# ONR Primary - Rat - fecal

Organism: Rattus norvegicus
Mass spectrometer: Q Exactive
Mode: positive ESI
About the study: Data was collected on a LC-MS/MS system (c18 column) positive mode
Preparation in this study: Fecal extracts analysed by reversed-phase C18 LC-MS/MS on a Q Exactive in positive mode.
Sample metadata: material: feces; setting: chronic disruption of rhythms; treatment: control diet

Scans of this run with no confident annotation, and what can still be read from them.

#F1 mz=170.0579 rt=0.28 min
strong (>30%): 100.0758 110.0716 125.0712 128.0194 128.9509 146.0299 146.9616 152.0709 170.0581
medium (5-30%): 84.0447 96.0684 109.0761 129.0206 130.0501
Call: Best ion formula, uncertain: C6H13KNO2+. Another ion of the same compound would help confirm this. Much of the strong signal is not assigned to this ion.

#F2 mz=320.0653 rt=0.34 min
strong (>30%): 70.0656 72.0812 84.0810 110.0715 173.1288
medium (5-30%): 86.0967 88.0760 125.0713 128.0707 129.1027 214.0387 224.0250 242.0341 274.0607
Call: Mass differences fit CH2O2 to 274.0607. Low-mass fragments fit 129.1027 C6H13N2O+, 128.0707 C6H10NO2+, 125.0713 C6H9N2O+, 110.0715 C5H8N3+, 88.0760 C4H10NO+, 86.0967 C5H12N+, 84.0810 C5H10N+, 72.0812 C4H10N+, 70.0656 C4H8N+.

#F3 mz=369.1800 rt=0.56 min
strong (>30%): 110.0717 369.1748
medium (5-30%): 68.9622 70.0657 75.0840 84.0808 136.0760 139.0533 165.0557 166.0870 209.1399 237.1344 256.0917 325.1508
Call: Low-mass fragments fit 166.0870 C9H12NO2+, 136.0760 C8H10NO+, 84.0808 C5H10N+, 70.0657 C4H8N+.

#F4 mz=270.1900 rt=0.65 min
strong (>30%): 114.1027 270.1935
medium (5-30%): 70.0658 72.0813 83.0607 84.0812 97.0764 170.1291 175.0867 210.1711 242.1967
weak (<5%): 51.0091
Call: Low-mass fragments fit 114.1027 C5H12N3+, 84.0812 C5H10N+, 72.0813 C4H10N+, 70.0658 C4H8N+.

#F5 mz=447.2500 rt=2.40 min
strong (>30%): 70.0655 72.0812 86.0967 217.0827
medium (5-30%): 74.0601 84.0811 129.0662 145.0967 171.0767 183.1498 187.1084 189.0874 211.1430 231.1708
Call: Low-mass fragments fit 171.0767 C7H11N2O3+, 145.0967 C6H13N2O2+, 129.0662 C5H9N2O2+, 86.0967 C5H12N+, 84.0811 C5H10N+, 74.0601 C3H8NO+, 72.0812 C4H10N+, 70.0655 C4H8N+. Ranked ion formulas (unconfirmed): C24H35N2O6+ (score 0.29, explains 89%).

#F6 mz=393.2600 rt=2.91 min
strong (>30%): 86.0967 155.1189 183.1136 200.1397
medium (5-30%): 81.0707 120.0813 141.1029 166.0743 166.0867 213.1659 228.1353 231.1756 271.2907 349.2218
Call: Low-mass fragments fit 141.1029 C7H13N2O+, 120.0813 C8H10N+, 86.0967 C5H12N+, 81.0707 C6H9+.

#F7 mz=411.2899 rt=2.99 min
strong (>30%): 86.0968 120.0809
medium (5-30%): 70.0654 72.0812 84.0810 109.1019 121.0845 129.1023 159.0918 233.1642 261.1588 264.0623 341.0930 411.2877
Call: Low-mass fragments fit 159.0918 C10H11N2+, 129.1023 C6H13N2O+, 120.0809 C8H10N+, 109.1019 C8H13+, 86.0968 C5H12N+, 84.0810 C5H10N+, 72.0812 C4H10N+, 70.0654 C4H8N+.

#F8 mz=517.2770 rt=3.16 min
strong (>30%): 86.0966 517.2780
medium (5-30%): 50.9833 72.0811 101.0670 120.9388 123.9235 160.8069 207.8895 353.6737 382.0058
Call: Low-mass fragments fit 86.0966 C5H12N+, 72.0811 C4H10N+.

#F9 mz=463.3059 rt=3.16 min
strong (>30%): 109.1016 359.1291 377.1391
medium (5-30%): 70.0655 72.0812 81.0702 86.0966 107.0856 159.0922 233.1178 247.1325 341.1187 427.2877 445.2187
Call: Low-mass fragments fit 159.0922 C10H11N2+, 109.1016 C8H13+, 107.0856 C8H11+, 86.0966 C5H12N+, 81.0702 C6H9+, 72.0812 C4H10N+, 70.0655 C4H8N+.

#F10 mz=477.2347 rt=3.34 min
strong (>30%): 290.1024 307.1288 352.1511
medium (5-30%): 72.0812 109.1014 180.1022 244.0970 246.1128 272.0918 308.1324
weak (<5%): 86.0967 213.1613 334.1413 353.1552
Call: Low-mass fragments fit 109.1014 C8H13+, 72.0812 C4H10N+. Ranked ion formulas (unconfirmed): C23H33N4O7+ (score 0.13, explains 94%).

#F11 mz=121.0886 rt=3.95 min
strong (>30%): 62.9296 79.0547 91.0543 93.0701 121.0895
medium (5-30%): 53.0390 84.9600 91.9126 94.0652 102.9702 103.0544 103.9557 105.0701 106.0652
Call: Low-mass fragments fit 106.0652 C7H8N+, 105.0701 C8H9+, 94.0652 C6H8N+, 93.0701 C7H9+, 91.0543 C7H7+, 79.0547 C6H7+, 53.0390 C4H5+.

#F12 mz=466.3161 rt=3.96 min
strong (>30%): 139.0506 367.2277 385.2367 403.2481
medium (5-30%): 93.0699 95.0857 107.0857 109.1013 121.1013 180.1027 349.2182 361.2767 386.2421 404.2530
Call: C26H44NO6+; most likely C26H40O6 as [M+NH4]+. No structure assigned. Estimated probability 0.88.
Fragment ions: m/z 93.0699 C7H9+; m/z 95.0857 C7H11+; m/z 107.0857 C8H11+; m/z 109.1013 C8H13+; m/z 121.1013 C9H13+; m/z 180.1027 C10H14NO2+; m/z 349.2182 C24H29O2+ (loss of C2H15NO4); m/z 367.2277 C24H31O3+ (loss of C2H13NO3); m/z 385.2367 C24H33O4+ (loss of C2H11NO2); m/z 403.2481 C24H35O5+ (loss of C2H9NO)

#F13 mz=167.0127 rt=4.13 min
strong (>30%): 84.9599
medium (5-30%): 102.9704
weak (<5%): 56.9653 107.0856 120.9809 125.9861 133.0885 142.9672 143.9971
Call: Likely calcium adduct ion: CaC5H7N2O2+. Estimated probability 0.89.

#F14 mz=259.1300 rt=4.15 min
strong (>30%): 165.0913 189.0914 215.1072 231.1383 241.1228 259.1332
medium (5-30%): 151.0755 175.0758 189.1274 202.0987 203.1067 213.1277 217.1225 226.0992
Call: Best ion formula, uncertain: C16H19O3+. Estimated probability 0.80.
Fragment ions: m/z 151.0755 C9H11O2+ (loss of C7H8O); m/z 165.0913 C10H13O2+ (loss of C6H6O); m/z 175.0758 C11H11O2+ (loss of C5H8O); m/z 189.0914 C12H13O2+ (loss of C4H6O); m/z 189.1274 C13H17O+ (loss of C3H2O2); m/z 202.0987 C13H14O2+•; m/z 203.1067 C13H15O2+ (loss of C3H4O); m/z 213.1277 C15H17O+ (loss of CH2O2); m/z 215.1072 C14H15O2+ (loss of C2H4O); m/z 217.1225 C14H17O2+ (loss of C2H2O); m/z 226.0992 C15H14O2+•; m/z 231.1383 C15H19O2+ (loss of CO); m/z 241.1228 C16H17O2+ (loss of H2O); m/z 259.1332 precursor

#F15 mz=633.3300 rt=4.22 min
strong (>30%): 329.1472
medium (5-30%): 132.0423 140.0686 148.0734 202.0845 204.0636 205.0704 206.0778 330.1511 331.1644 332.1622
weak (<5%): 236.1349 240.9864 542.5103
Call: Unknown.

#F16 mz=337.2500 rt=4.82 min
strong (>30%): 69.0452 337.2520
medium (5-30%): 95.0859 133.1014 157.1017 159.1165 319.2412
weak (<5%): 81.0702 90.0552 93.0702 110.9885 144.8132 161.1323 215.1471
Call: Low-mass fragments fit 161.1323 C12H17+, 159.1165 C12H15+, 157.1017 C12H13+, 133.1014 C10H13+, 95.0859 C7H11+, 93.0702 C7H9+, 90.0552 C3H8NO2+, 81.0702 C6H9+, 69.0452 C3H5N2+.

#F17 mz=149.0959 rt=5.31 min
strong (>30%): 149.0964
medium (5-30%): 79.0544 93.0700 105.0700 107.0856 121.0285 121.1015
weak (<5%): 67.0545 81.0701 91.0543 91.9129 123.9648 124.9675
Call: C10H13O+; most likely C10H12O as [M+H]+. No structure assigned. Estimated probability 0.71.
Chance of each structure for C10H12O [M+H]+: Mesitaldehyde, Cc1cc(C)c(C=O)c(C)c1, p=0.09; Cuminaldehyde, CC(C)c1ccc(C=O)cc1, p=0.03; 2,4,5-trimethylbenzaldehyde, Cc1cc(C)c(C=O)cc1C, p=0.03; other, p=0.85
Fragment ions: m/z 67.0545 C5H7+ (loss of C5H6O); m/z 79.0544 C6H7+ (loss of C4H6O); m/z 81.0701 C6H9+ (loss of C4H4O); m/z 91.0543 C7H7+ (loss of C3H6O); m/z 93.0700 C7H9+ (loss of C3H4O); m/z 105.0700 C8H9+ (loss of C2H4O); m/z 107.0856 C8H11+ (loss of C2H2O); m/z 121.1015 C9H13+ (loss of CO); m/z 149.0964 precursor

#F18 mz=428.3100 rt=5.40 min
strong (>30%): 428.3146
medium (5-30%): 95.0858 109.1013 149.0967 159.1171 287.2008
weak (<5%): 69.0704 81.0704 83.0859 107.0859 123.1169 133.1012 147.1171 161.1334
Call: Low-mass fragments fit 161.1334 C12H17+, 159.1171 C12H15+, 149.0967 C10H13O+, 147.1171 C11H15+, 133.1012 C10H13+, 123.1169 C9H15+, 109.1013 C8H13+, 107.0859 C8H11+, 95.0858 C7H11+, 83.0859 C6H11+, 81.0704 C6H9+, 69.0704 C5H9+.

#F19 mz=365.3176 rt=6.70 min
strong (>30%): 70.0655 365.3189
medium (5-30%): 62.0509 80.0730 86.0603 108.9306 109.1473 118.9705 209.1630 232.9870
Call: Low-mass fragments fit 86.0603 C4H8NO+, 70.0655 C4H8N+. Ranked ion formulas (unconfirmed): C22H41N2O2+ (score 0.13, explains 41%).

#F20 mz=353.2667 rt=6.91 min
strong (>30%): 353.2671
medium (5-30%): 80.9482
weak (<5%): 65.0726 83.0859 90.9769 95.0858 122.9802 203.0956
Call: Best ion formula, uncertain: C21H37O4+. A better scan would help confirm this.

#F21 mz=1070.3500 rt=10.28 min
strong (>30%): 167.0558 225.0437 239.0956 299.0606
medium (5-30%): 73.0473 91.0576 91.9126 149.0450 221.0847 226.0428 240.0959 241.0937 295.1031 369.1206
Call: Likely siloxane background ion. Estimated probability 0.95.

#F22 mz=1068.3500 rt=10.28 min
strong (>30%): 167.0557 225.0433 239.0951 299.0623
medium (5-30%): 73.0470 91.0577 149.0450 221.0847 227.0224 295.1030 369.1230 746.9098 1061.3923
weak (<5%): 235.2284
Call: Likely siloxane background ion. Estimated probability 0.95.

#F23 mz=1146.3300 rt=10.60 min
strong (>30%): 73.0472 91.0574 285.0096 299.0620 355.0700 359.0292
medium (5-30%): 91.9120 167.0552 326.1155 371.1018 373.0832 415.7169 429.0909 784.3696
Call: Likely siloxane background ion. Estimated probability 0.95.

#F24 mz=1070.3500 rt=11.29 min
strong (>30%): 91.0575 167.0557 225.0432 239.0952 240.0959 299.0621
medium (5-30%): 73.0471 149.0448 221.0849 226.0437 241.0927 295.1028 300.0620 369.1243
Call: Likely siloxane background ion. Estimated probability 0.95.

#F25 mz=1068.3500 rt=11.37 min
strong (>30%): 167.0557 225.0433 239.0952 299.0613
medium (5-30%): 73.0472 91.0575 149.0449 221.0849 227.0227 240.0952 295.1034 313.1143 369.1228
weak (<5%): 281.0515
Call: Likely siloxane background ion. Estimated probability 0.95.
